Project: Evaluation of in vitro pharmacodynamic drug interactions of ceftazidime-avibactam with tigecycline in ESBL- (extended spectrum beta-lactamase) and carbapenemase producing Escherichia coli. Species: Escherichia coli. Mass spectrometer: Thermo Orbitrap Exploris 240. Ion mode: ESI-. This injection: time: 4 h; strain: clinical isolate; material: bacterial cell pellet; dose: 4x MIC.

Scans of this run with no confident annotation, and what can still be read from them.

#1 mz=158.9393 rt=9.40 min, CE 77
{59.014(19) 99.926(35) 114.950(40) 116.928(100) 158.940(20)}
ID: Reads as inorganic or metal-containing ion. Confidence 0.80.

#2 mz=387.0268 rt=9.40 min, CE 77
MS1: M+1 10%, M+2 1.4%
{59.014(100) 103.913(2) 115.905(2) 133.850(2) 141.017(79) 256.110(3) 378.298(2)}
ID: Reads as salt cluster ion (C10H15O10Na4-). Confidence 0.95.

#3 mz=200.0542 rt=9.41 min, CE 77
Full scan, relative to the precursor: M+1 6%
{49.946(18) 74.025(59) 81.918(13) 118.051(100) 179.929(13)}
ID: No confident formula. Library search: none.

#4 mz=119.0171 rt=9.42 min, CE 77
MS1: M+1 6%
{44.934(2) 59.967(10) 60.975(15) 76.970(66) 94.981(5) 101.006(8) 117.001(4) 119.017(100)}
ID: Losses from the precursor: H2O to 101.006, C3H6 to 76.970. Ion formula probably C4H7O2S-. Class: Sulfonyls. Confidence 0.51.

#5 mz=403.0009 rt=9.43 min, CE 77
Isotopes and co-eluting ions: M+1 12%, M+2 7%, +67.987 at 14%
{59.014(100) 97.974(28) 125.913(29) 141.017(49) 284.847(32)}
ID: Reads as salt cluster ion (C10H15O10Na3K-). A better scan would help confirm this. Confidence 0.94.

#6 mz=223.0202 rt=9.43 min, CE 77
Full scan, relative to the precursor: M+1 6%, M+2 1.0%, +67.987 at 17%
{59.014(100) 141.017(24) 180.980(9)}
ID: Reads as salt cluster ion (C6H9O6Na2-). Confidence 0.97.

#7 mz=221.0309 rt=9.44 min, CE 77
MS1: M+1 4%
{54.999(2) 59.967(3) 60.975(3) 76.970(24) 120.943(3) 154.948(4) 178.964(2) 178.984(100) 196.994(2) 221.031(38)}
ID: Reads as inorganic or metal-containing ion. Confidence 0.80.

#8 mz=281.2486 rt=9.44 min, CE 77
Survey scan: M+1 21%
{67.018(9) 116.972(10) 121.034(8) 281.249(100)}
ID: Ion formula probably C18H33O2-.

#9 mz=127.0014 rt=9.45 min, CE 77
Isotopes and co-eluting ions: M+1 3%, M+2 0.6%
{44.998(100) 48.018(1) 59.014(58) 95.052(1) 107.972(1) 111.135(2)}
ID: Reads as salt cluster ion (C3H4O4Na-). A better scan would help confirm this. Confidence 0.95.

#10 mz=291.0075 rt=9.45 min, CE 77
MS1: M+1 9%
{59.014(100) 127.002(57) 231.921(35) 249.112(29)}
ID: Ion formula probably C7H14Cl2N2O4P-.

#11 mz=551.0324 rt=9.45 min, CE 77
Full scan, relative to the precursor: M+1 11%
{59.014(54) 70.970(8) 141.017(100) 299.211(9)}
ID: Reads as salt cluster ion (C14H21O14Na6-). A better scan would help confirm this. Confidence 0.92.

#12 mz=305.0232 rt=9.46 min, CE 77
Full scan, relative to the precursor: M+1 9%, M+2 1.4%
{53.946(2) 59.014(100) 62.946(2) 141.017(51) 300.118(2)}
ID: Reads as salt cluster ion (C8H12O8Na3-). A better scan would help confirm this. Confidence 0.95.

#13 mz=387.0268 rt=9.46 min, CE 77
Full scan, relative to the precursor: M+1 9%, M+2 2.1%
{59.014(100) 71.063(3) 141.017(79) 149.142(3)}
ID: Reads as salt cluster ion (C10H15O10Na4-). A better scan would help confirm this. Confidence 0.83.

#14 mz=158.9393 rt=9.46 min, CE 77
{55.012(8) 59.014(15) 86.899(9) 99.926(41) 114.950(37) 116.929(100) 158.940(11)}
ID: Reads as inorganic or metal-containing ion. Confidence 0.80.

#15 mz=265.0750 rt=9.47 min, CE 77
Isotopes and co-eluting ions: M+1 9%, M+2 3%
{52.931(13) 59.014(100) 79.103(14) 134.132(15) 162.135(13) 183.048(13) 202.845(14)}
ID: Ion formula probably C10H17O6S-. A better scan would help confirm this. Confidence 0.75.

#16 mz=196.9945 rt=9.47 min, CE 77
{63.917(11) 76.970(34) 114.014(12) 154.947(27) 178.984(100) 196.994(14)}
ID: Reads as inorganic or metal-containing ion. A better scan would help confirm this. Confidence 0.78.

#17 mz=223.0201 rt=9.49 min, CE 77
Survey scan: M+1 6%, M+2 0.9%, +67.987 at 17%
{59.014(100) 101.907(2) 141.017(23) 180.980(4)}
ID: Reads as salt cluster ion (C6H9O6Na2-). Confidence 0.97.

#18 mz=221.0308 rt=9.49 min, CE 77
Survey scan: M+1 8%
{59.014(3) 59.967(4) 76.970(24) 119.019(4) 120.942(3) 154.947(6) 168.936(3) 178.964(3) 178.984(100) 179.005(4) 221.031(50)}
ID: Reads as inorganic or metal-containing ion. Confidence 0.80.

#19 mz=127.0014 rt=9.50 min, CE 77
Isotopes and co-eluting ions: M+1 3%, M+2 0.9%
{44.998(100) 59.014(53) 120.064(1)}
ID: Reads as salt cluster ion (C3H4O4Na-). A better scan would help confirm this. Confidence 0.95.

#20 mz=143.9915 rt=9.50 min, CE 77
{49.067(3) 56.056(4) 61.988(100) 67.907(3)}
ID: Reads as salt cluster ion (C2H3NO5Na-). A better scan would help confirm this. Confidence 0.95.

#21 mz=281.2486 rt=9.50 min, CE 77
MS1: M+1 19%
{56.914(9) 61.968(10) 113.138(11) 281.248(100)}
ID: Composition C18H33O2-; not identified further.

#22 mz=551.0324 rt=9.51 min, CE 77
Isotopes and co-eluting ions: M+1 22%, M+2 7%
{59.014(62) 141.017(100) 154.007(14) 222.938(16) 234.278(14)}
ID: Reads as salt cluster ion (C14H21O14Na6-). A better scan would help confirm this. Confidence 0.92.
